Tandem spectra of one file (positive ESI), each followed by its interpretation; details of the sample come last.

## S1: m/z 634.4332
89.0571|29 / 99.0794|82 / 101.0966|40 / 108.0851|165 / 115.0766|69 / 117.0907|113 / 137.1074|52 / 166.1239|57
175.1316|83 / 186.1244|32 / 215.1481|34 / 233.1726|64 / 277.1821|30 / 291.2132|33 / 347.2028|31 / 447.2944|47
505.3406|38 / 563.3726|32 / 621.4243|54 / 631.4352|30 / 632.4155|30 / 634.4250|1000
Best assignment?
Low-mass fragments fit 137.1074 C8H13N2+, 117.0907 C6H13O2+, 101.0966 C6H13O+. It comes off at 8.6 min.

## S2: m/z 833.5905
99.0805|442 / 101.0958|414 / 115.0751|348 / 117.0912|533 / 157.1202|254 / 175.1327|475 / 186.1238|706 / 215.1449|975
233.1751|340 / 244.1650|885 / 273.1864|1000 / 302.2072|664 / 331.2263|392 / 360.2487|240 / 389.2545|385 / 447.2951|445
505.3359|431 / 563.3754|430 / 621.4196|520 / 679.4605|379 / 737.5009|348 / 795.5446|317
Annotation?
Low-mass fragments fit 117.0912 C6H13O2+, 115.0751 C6H11O2+, 99.0805 C6H11O+. It comes off at 8.6 min.

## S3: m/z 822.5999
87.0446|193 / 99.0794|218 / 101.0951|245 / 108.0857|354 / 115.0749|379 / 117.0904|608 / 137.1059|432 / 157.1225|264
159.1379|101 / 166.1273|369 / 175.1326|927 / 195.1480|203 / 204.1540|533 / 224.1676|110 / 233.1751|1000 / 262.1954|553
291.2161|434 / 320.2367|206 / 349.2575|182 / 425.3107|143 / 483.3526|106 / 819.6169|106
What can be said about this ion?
Ion formula probably C47H85NO8P+. It comes off at 8.6 min.

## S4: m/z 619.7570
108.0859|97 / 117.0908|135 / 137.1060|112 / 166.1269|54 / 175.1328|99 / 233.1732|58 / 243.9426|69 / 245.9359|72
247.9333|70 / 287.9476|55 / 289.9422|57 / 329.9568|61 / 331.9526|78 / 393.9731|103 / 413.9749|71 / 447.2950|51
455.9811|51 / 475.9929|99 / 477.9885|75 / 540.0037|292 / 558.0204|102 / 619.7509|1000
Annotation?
Low-mass fragments fit 117.0908 C6H13O2+. It comes off at 8.7 min.

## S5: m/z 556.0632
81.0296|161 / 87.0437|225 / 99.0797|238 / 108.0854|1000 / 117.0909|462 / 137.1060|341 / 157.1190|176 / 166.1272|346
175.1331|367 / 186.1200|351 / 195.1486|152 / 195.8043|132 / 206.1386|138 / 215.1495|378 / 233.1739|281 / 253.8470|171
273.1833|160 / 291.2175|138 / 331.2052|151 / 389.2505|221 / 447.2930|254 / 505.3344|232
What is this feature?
Low-mass fragments fit 117.0909 C6H13O2+, 87.0437 C4H7O2+. It comes off at 8.7 min.

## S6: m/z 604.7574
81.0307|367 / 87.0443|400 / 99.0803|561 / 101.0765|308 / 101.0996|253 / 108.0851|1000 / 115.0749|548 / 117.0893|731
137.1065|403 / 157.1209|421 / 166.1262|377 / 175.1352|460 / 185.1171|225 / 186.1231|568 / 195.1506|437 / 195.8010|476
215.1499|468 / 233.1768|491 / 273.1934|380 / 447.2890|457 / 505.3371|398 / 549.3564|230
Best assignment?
Low-mass fragments fit 137.1065 C8H13N2+, 99.0803 C6H11O+, 87.0443 C4H7O2+. It comes off at 8.7 min.

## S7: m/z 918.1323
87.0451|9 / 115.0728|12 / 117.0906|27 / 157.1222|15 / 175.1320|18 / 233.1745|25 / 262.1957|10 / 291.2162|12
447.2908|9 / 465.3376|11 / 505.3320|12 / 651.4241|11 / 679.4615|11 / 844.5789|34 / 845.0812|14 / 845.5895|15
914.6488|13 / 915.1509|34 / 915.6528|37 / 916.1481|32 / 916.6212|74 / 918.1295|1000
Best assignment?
Low-mass fragments fit 157.1222 C9H17O2+. It comes off at 8.7 min.

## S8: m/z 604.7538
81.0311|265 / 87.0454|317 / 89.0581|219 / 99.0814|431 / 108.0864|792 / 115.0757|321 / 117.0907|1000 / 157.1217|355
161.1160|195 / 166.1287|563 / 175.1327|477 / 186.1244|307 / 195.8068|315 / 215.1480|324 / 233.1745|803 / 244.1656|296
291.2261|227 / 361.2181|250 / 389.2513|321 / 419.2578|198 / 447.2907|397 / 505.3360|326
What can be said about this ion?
Low-mass fragments fit 117.0907 C6H13O2+, 115.0757 C6H11O2+. It comes off at 8.7 min.

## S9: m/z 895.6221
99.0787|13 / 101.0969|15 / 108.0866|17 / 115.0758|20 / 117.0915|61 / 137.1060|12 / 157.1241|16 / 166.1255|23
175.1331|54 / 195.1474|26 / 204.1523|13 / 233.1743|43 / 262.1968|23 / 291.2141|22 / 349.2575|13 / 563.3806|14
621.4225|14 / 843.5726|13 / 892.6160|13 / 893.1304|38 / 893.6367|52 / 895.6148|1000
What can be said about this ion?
Low-mass fragments fit 117.0915 C6H13O2+, 115.0758 C6H11O2+. It comes off at 8.7 min.

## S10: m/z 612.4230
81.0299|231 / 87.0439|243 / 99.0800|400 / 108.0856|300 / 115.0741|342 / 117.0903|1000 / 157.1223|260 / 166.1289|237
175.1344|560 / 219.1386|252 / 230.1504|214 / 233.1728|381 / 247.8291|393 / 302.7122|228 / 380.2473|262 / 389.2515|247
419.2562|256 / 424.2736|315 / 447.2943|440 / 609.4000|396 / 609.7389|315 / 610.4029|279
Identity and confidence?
Low-mass fragments fit 157.1223 C9H17O2+, 87.0439 C4H7O2+. It comes off at 8.7 min.

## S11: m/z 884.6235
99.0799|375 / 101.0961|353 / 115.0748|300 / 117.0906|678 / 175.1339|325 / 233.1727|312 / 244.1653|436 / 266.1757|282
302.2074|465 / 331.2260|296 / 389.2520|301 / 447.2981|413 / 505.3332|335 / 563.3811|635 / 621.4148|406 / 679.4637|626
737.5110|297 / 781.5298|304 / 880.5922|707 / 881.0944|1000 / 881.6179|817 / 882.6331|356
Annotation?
Low-mass fragments fit 101.0961 C6H13O+. It comes off at 8.7 min.

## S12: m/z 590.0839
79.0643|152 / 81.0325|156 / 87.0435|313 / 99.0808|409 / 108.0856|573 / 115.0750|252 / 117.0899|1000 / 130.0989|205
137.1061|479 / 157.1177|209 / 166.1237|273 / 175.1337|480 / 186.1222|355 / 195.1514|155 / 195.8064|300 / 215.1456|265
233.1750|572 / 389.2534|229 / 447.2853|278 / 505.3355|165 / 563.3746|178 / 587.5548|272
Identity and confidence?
Low-mass fragments fit 99.0808 C6H11O+, 87.0435 C4H7O2+. It comes off at 8.7 min.

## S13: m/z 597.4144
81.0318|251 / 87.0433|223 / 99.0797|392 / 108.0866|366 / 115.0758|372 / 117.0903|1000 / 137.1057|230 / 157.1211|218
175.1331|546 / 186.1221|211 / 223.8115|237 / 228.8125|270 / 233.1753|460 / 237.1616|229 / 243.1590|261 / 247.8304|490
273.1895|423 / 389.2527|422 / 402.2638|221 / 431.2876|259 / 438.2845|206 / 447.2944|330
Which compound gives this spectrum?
Low-mass fragments fit 115.0758 C6H11O2+, 87.0433 C4H7O2+. It comes off at 8.7 min.

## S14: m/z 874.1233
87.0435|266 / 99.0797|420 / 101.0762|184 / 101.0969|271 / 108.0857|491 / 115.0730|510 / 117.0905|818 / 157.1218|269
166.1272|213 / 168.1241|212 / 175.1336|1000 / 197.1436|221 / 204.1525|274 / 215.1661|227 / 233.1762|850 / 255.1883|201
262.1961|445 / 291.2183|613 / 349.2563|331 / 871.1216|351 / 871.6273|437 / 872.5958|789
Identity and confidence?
Tentatively Acetoacetyl-CoA, CC(=O)CC(=O)SCCNC(=O)CCNC(=O)C(O)C(C)(C)COP(=O)(O)OP(=O)(O)OCC1OC(n2cnc3c(N)ncnc32)C(O)C1OP(=O)(O)O or a related isomer (C25H40N7O18P3S, [M+Na]+). A better scan would help confirm this. (p = 0.52). It comes off at 8.7 min.
Candidates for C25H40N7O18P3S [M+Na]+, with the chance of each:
- 0.27 Acetoacetyl-CoA, CC(=O)CC(=O)SCCNC(=O)CCNC(=O)C(O)C(C)(C)COP(=O)(O)OP(=O)(O)OCC1OC(n2cnc3c(N)ncnc32)C(O)C1OP(=O)(O)O
- 0.73 other

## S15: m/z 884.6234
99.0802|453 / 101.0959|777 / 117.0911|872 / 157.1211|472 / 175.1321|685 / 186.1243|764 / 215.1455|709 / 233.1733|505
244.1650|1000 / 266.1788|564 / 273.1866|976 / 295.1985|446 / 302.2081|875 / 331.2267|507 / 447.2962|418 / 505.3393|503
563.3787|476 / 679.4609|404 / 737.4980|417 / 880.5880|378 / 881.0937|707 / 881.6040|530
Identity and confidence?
Low-mass fragments fit 117.0911 C6H13O2+, 101.0959 C6H13O+, 99.0802 C6H11O+. It comes off at 8.7 min.
